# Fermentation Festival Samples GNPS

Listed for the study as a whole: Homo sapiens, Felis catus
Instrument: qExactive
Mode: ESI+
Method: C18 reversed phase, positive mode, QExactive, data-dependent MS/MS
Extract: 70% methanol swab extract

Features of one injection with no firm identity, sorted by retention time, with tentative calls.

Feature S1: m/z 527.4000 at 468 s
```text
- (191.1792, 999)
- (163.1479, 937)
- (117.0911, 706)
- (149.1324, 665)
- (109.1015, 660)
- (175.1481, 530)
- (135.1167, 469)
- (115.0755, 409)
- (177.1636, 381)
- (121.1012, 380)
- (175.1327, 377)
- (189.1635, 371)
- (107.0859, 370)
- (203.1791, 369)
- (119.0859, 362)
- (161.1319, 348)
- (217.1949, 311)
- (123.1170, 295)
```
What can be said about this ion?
Small ions: 163.1479 C12H19+, 161.1319 C12H17+, 149.1324 C11H17+, 135.1167 C10H15+, 123.1170 C9H15+, 119.0859 C9H11+, 117.0911 C6H13O2+, 115.0755 C6H11O2+, 109.1015 C8H13+, 107.0859 C8H11+. Formula: undetermined. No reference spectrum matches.

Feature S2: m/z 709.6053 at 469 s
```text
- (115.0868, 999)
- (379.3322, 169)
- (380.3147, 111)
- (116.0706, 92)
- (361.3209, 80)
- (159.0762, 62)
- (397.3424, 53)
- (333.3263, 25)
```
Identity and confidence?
Small ions: 159.0762 C6H11N2O3+, 116.0706 C5H10NO2+, 115.0868 C5H11N2O+. Formula: undetermined. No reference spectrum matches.

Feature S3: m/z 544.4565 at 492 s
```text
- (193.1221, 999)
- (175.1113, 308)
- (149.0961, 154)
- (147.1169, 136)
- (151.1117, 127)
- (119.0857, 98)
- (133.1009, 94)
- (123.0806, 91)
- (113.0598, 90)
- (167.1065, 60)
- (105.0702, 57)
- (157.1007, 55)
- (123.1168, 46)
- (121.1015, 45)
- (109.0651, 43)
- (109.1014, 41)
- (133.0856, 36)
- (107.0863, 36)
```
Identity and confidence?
Small ions: 157.1007 C12H13+, 151.1117 C10H15O+, 149.0961 C10H13O+, 147.1169 C11H15+, 133.1009 C10H13+, 123.0806 C8H11O+, 119.0857 C9H11+, 113.0598 C6H9O2+, 105.0702 C8H9+. Formula: undetermined. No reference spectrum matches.
